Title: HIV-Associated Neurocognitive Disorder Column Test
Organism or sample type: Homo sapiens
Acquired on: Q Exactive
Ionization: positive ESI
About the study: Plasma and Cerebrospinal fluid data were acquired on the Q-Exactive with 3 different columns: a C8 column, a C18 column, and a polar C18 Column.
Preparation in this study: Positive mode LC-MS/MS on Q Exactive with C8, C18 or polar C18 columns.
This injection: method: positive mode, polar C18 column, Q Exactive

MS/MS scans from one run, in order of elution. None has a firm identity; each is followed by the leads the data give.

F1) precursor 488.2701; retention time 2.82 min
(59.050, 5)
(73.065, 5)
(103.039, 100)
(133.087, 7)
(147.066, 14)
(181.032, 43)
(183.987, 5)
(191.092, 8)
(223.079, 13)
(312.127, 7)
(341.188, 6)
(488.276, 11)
Small ions: 147.066 C6H11O4+, 103.039 C4H7O3+, 73.065 C4H9O+.

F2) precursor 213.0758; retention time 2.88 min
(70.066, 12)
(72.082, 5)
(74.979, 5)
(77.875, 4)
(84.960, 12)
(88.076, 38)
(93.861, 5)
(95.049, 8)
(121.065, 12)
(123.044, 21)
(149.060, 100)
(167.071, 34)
Precursor loses CH2O2 to 167.071, CH2O2 + H2O to 149.060. Small ions: 167.071 C9H11O3+, 123.044 C7H7O2+, 121.065 C8H9O+.

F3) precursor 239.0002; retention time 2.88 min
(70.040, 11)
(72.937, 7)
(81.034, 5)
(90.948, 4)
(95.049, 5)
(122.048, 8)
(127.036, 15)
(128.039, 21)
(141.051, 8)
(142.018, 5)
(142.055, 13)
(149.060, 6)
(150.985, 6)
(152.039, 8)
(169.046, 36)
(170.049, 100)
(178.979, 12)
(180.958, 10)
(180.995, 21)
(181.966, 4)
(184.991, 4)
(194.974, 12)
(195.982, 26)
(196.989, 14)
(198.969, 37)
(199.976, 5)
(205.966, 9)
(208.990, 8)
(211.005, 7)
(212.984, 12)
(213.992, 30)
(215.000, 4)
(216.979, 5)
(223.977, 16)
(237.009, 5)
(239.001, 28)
Precursor loses C2H2O to 196.989, C2H4O2 to 178.979.

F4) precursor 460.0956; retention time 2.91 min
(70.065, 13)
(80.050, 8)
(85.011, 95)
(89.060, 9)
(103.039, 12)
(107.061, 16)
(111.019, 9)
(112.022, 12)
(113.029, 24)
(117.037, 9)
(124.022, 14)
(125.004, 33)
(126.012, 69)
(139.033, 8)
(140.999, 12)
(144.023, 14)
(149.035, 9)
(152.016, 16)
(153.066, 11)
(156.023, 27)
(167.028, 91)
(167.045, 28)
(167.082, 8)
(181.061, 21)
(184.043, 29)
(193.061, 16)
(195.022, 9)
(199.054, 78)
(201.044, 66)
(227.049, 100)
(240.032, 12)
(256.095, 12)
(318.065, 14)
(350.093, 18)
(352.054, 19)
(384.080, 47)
Fragments: 227.049 C9H11N2O3S+, 85.011 C4H5S+. Likely formula C16H21N5O7S2 ([M+H]+, ion C16H22N5O7S2+). Estimated probability 0.88.

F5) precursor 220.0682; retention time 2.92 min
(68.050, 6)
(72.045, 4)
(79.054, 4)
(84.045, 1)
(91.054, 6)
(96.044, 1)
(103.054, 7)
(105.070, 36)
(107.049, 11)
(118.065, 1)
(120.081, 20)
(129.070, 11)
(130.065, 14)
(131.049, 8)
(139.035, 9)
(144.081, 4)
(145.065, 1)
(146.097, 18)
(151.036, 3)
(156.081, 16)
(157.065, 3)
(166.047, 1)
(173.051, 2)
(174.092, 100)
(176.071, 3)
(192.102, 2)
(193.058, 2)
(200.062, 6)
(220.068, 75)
Composition C11H8F2N3+; not identified further. This ion alone may not settle the call.

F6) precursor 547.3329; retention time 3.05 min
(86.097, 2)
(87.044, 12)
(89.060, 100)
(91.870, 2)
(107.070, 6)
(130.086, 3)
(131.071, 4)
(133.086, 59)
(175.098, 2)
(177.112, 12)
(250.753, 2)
Main product ions: 133.086 C6H13O3+, 89.060 C4H9O2+, 87.044 C4H7O2+. [M+H]+ of C24H50O13, probably dodecaethylene glycol, OCCOCCOCCOCCOCCOCCOCCOCCOCCOCCOCCOCCO. Class: Organooxygen compounds. Estimated probability 0.84.
Chance of each structure for C24H50O13 [M+H]+: dodecaethylene glycol, OCCOCCOCCOCCOCCOCCOCCOCCOCCOCCOCCOCCO (0.84) | something else (0.16)

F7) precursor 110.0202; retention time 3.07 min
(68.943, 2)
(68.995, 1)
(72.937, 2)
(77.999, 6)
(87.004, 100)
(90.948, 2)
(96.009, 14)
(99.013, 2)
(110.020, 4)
Likely magnesium adduct ion: MgC2H4N3O+. Estimated probability 0.92.

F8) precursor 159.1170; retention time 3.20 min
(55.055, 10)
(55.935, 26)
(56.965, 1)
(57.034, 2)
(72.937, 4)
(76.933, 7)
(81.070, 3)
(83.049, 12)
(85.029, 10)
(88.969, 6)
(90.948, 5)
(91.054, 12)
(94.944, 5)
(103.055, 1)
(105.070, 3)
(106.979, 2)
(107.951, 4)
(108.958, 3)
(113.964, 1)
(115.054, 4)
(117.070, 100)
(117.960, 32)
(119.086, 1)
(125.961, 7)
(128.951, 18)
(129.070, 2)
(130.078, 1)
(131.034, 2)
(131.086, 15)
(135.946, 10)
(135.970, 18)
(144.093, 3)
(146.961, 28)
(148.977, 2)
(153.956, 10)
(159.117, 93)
Precursor loses C2H4 to 131.086, C3H6 to 117.070, C5H8 to 91.054. Composition C12H15+; not identified further. This scan alone may not settle the call.
